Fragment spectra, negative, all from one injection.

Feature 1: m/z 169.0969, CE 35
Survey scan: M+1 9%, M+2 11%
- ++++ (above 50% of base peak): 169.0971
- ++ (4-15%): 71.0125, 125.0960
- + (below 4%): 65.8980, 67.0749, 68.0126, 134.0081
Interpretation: The ion is C8H13N2O2-. This scan alone may not settle the call. It comes off at 14.9 min.

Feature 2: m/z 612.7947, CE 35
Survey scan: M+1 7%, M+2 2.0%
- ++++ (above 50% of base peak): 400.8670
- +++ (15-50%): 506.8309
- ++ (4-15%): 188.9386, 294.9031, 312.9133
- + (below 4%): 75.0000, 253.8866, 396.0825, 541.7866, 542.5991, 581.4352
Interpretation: Likely inorganic or metal-containing ion. Estimated probability 0.80. It comes off at 14.9 min.

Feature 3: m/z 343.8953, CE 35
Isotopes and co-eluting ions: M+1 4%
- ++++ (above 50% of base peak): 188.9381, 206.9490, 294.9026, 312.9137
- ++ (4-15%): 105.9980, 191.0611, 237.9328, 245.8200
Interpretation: Likely inorganic or metal-containing ion. Estimated probability 0.80. It comes off at 14.9 min.

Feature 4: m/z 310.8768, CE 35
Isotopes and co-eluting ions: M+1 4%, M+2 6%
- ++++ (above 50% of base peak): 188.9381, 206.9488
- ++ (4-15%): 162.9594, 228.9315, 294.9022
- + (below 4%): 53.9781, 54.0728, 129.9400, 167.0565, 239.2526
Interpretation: Likely inorganic or metal-containing ion. Estimated probability 0.80. It comes off at 15.0 min.

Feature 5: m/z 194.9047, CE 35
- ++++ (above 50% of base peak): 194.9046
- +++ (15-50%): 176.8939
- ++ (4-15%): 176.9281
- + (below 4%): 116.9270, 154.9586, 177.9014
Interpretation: Likely inorganic or metal-containing ion. Estimated probability 0.80. It comes off at 15.0 min.

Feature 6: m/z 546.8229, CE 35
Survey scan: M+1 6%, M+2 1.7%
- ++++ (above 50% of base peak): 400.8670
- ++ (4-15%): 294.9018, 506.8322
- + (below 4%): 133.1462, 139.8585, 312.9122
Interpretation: Likely inorganic or metal-containing ion. Estimated probability 0.80. It comes off at 15.1 min.

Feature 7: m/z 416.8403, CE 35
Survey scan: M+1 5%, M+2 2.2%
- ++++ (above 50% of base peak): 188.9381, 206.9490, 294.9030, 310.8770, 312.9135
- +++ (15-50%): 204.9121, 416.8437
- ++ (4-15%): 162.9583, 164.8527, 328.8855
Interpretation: Likely inorganic or metal-containing ion. Estimated probability 0.80. It comes off at 15.1 min.

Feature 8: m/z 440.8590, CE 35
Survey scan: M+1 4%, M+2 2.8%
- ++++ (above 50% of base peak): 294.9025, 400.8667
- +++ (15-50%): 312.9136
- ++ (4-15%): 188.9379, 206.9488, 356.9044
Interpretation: Likely inorganic or metal-containing ion. Estimated probability 0.80. It comes off at 15.1 min.

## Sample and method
Organism: Mus musculus
Instrument: Thermo Q Exactive Orbitrap
Study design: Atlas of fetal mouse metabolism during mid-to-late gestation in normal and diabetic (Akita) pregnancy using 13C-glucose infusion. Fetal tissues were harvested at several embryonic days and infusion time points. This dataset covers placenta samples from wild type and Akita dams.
Sample: method: HILIC, polarity switching, 13C-glucose tracing; genotype: wild type; material: placenta; chromatography: HILIC; SeQuant ZIC-HILIC (150 x 2.1mm,5um)
Title: Atlas of fetal metabolism during mid-to-late gestation and diabetic pregnancy. Dynamic Labelling experiment.
Accession: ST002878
